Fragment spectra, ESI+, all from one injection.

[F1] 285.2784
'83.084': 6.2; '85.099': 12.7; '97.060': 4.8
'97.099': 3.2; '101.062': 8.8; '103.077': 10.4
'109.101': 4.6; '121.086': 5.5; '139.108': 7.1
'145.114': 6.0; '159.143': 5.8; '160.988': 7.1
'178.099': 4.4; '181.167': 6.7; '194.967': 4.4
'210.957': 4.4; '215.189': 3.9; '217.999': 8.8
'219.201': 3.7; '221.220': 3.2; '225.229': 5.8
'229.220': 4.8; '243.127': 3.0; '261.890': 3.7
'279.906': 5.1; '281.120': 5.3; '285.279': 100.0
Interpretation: C18H37O2+; most likely C18H36O2 as [M+H]+. No structure assigned. Observed at 11.1 min.

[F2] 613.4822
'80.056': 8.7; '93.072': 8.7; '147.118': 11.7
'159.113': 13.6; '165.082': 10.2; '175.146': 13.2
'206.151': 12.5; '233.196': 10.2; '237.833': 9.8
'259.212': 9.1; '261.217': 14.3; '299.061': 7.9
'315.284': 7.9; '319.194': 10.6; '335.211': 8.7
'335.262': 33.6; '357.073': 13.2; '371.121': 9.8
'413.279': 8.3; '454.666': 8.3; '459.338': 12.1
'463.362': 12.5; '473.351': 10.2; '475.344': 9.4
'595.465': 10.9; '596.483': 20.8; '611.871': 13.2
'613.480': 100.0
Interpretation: Ion formula probably C39H65O5+. This scan alone may not settle the call. Observed at 11.3 min.

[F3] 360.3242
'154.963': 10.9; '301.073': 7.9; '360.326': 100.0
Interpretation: Composition C22H43NNaO+; not identified further. This ion alone may not settle the call. Observed at 11.4 min.

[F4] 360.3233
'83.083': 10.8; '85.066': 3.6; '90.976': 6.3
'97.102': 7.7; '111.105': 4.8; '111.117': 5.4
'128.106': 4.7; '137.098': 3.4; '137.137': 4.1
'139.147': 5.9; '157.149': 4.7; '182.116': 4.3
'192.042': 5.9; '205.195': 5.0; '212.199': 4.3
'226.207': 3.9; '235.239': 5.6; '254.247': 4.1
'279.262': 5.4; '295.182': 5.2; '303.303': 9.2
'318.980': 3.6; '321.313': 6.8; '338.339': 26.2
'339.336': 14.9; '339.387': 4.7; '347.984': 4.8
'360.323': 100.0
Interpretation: Composition C22H43NNaO+; not identified further. This ion alone may not settle the call. Observed at 11.4 min.

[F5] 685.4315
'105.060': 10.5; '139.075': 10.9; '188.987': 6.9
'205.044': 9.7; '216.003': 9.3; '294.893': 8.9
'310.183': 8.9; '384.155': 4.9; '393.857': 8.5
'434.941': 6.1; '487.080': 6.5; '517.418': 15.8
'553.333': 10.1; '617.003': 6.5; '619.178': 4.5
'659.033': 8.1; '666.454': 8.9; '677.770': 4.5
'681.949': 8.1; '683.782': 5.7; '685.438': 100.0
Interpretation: Composition C42H63NaO4P+; not identified further. This ion alone may not settle the call. Observed at 11.7 min.

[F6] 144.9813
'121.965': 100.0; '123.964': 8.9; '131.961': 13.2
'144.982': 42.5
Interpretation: Reads as inorganic or metal-containing ion. Confidence 0.80. Observed at 12.0 min.

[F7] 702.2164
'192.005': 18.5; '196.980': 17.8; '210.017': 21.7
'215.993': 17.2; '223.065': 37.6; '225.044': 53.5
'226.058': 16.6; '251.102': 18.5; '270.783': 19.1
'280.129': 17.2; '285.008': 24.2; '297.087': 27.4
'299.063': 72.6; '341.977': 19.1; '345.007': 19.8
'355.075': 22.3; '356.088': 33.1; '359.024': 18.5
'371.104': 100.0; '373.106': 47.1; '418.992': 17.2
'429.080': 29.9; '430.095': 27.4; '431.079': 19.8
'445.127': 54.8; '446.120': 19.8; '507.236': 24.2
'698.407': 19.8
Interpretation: Reads as siloxane background ion. This scan alone may not settle the call. Confidence 0.93. Observed at 12.1 min.

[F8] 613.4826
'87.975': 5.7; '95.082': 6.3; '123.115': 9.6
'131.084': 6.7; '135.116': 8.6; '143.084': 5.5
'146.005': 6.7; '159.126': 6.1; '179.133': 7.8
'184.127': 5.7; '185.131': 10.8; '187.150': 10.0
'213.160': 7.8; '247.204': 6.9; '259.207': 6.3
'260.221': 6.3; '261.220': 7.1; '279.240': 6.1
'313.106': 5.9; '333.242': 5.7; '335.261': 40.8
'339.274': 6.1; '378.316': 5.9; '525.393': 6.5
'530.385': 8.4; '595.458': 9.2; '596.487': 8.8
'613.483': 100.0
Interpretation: Composition C39H65O5+; not identified further. This scan alone may not settle the call. Observed at 12.2 min.

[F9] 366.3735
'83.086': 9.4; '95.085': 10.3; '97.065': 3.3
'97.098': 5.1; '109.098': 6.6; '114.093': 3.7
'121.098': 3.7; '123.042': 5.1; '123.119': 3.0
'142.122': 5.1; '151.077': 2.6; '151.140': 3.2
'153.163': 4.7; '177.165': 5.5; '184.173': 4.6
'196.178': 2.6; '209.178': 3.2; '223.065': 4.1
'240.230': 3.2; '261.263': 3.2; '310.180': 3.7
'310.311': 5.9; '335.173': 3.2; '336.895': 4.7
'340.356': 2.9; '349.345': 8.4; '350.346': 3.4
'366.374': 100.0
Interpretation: Probably FA 24:1 amide, C24H47NO, as [M+H]+. Observed at 12.3 min.

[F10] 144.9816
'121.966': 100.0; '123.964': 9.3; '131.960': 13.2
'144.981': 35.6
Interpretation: Reads as inorganic or metal-containing ion. Confidence 0.80. Observed at 12.4 min.

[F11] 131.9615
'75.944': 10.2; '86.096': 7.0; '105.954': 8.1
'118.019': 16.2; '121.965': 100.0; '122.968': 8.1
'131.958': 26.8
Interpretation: Reads as inorganic or metal-containing ion. This scan alone may not settle the call. Confidence 0.74. Observed at 12.9 min.

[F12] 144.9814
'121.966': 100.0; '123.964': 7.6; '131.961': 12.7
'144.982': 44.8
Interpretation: Reads as inorganic or metal-containing ion. Confidence 0.80. Observed at 13.0 min.

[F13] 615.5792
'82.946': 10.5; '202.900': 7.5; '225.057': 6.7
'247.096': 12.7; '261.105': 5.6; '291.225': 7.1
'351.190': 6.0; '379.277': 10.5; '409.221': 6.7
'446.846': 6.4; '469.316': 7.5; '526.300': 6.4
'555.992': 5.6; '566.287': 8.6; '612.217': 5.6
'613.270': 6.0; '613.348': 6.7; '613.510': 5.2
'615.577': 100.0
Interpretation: Ion formula probably C38H76N2NaO2+. This ion alone may not settle the call. Observed at 13.1 min.

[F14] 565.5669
'152.968': 3.9; '158.956': 3.0; '184.892': 2.2
'249.129': 3.2; '281.297': 14.3; '282.205': 4.8
'282.279': 87.0 C18H36NO+; '283.281': 28.5; '284.311': 4.4
'284.833': 2.2; '299.311': 14.4; '301.307': 2.4
'309.324': 16.0 C20H41N2+; '310.310': 100.0 C20H40NO+; '311.152': 2.1
'311.312': 21.1; '312.323': 2.3; '313.287': 3.0
'327.337': 20.8 C20H43N2O+; '328.334': 6.2; '399.312': 2.3
'447.213': 2.5; '461.228': 2.4; '547.562': 3.8
'557.847': 3.0; '563.300': 3.4; '563.405': 2.9
'565.564': 71.6 C36H73N2O2+ precursor
Interpretation: [M+H]+ of C36H72N2O2; probably N-[2-(hexadecanoylamino)ethyl]octadecanamide, CCCCCCCCCCCCCCCCCC(=O)NCCNC(=O)CCCCCCCCCCCCCCC or a near isomer. Likely class: Fatty Acyls. This scan alone may not settle the call. Confidence 0.74. Observed at 13.1 min.
Chance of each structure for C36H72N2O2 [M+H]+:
0.74 N-[2-(hexadecanoylamino)ethyl]octadecanamide, CCCCCCCCCCCCCCCCCC(=O)NCCNC(=O)CCCCCCCCCCCCCCC
0.26 other

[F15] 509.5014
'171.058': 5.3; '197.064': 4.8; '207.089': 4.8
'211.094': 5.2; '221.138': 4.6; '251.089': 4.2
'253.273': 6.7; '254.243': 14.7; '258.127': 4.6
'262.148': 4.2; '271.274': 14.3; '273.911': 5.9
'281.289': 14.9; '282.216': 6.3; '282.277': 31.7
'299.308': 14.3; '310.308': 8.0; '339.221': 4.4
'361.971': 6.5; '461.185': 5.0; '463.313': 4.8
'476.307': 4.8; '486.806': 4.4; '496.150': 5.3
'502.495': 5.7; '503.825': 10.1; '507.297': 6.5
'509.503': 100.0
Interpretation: Composition C32H65N2O2+; not identified further. This scan alone may not settle the call. Observed at 13.3 min.

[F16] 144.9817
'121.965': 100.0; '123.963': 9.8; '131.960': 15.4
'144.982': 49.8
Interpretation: Reads as inorganic or metal-containing ion. Confidence 0.80. Observed at 13.4 min.

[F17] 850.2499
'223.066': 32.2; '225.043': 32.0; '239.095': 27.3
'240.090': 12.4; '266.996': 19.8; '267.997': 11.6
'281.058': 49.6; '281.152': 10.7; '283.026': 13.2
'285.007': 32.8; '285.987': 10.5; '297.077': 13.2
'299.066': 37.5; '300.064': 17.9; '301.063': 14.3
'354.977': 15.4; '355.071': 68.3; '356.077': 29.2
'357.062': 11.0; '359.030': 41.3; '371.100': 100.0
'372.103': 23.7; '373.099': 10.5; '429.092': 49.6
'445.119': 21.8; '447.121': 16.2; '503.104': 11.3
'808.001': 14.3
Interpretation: Reads as siloxane background ion. This scan alone may not settle the call. Confidence 0.93. Observed at 13.4 min.

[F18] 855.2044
'194.026': 4.9; '225.036': 4.6 C8H10NaO6+; '226.044': 6.2
'227.019': 4.7 C9H7O7+; '253.122': 4.7 C17H17O2+; '267.991': 5.0
'268.279': 5.9; '268.974': 5.6 C4H6NaO12+; '297.080': 9.9
'298.089': 5.2; '299.064': 21.2; '300.065': 9.0
'301.054': 6.9; '355.073': 21.1; '356.072': 15.5
'357.062': 6.3; '358.067': 6.0; '361.033': 5.3
'371.099': 15.5 C16H19O10+; '372.103': 15.0; '373.096': 27.2
'375.107': 6.6 C19H19O8+; '430.107': 5.9; '445.136': 6.9
'447.110': 7.7; '578.125': 5.6; '852.247': 6.7
'855.208': 100.0 C42H40NaO18+ precursor
Interpretation: Ion formula probably C42H40NaO18+. This scan alone may not settle the call. Confidence 0.67. Observed at 13.4 min.

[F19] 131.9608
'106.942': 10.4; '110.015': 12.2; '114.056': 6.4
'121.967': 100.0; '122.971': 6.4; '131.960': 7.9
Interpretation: Reads as inorganic or metal-containing ion. This scan alone may not settle the call. Confidence 0.76. Observed at 13.5 min.

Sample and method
Sample origin: Citrus medica
Mass spectrometer: maXis 4G
Preparation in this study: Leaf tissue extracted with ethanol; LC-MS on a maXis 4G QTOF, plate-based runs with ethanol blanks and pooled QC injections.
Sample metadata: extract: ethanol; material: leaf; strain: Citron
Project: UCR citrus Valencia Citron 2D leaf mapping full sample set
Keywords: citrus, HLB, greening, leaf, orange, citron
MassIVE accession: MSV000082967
